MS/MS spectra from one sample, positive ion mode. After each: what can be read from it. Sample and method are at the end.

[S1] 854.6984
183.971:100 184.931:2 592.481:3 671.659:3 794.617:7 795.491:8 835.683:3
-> Tentative composition C50H97NO7P+. This scan alone may not settle the call. Much of the strong signal is not assigned to this ion. RT 24.1 min.

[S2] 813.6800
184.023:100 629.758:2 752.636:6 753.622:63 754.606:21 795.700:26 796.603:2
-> Tentative composition C47H94N2O6P+. This scan alone may not settle the call. RT 23.6 min.

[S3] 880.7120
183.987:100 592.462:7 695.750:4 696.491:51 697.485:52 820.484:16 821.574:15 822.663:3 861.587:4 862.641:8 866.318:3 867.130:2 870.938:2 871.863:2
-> Tentative composition C52H99NO7P+. RT 24.2 min.

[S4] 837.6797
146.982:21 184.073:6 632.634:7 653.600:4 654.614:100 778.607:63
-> Probably SM 42:1;O2, C47H95N2O6P, as [M+Na]+. Confidence 0.87. RT 23.6 min.
Annotated peaks: 778.607 C44H86NNaO6P+ loss of C3H9N; 654.614 C42H81NNaO2+; 146.982 C2H5NaO4P+

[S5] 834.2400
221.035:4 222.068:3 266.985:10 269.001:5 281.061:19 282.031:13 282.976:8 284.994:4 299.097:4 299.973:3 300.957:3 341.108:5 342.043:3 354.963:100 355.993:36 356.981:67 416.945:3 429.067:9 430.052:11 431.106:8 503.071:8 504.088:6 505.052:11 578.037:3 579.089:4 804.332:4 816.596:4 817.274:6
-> Reads as siloxane background ion. This scan alone may not settle the call. Confidence 0.93. RT 23.5 min.

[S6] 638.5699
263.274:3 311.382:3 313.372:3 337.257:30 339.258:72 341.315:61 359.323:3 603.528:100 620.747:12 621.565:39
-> Tentative composition C39H76NO5+. RT 23.5 min.

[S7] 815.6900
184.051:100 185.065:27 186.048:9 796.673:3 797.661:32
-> A weak lead: SM 42:2;O2, C47H93N2O6P, [M+H]+. The selected precursor is its M+2 isotope peak. Confidence 0.52. RT 23.4 min.

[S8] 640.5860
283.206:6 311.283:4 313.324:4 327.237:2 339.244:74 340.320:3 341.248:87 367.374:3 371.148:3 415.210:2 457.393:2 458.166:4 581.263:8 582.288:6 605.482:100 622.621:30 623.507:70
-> Tentative composition C39H78NO5+. Much of the strong signal is not assigned to this ion. RT 24.2 min.

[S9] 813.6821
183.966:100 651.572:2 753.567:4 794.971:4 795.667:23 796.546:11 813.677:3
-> Tentative composition C47H94N2O6P+. This scan alone may not settle the call. RT 23.9 min.

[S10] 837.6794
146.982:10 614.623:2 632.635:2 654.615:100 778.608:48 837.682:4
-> Probably SM 42:1;O2, C47H95N2O6P, as [M+Na]+. Confidence 0.83. RT 24.2 min.
Annotated peaks: 837.682 precursor; 778.608 C44H86NNaO6P+ loss of C3H9N; 146.982 C2H5NaO4P+

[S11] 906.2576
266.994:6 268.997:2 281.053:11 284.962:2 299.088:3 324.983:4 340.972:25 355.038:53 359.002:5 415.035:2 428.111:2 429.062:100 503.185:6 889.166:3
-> Reads as siloxane background ion. This scan alone may not settle the call. Confidence 0.93. RT 24.0 min.

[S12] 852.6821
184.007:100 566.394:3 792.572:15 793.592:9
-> Tentative composition C50H95NO7P+. This scan alone may not settle the call. Confidence 0.79. RT 23.9 min.

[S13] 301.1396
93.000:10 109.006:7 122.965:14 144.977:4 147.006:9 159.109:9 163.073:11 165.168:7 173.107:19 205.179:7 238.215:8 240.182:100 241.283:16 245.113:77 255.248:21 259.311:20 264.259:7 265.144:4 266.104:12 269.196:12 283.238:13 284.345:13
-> Composition C16H22NaO4+; not identified further. Another ion of the same compound would help confirm this. RT 24.1 min.

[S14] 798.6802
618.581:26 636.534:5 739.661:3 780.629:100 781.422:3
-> Composition C47H92NO8+; not identified further. This scan alone may not settle the call. RT 24.0 min.

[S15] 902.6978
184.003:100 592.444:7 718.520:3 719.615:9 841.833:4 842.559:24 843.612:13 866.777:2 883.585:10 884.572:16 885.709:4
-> Probably PC O-46:7, C54H96NO7P, as [M+H]+. This scan alone may not settle the call. Confidence 0.71. RT 23.6 min.

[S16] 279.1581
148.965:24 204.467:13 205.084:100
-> Tentative composition C16H23O4+. Much of the strong signal is not assigned to this ion. RT 24.1 min.

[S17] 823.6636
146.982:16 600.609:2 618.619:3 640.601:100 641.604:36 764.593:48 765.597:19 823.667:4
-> Ion C46H93N2NaO6P+, likely [M+Na]+ of C46H93N2O6P; structure open. Confidence 0.90. RT 23.7 min.
Annotated peaks: 823.667 precursor; 764.593 C43H84NNaO6P+ loss of C3H9N; 146.982 C2H5NaO4P+

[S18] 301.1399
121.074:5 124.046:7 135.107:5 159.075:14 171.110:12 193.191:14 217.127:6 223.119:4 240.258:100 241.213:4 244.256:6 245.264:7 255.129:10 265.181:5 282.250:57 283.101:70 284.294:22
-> Composition C16H22NaO4+; not identified further. Another ion of the same compound would help confirm this. RT 23.7 min.

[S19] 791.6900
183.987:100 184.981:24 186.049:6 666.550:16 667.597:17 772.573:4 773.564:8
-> Tentative composition C45H94N2O6P+. The selected precursor is its M+2 isotope peak. RT 23.6 min.

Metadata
Source: Homo sapiens
Instrument: LTQ Velos ETD
Material: blood plasma
Method: LC-MS/MS lipidomics, positive mode
Clinical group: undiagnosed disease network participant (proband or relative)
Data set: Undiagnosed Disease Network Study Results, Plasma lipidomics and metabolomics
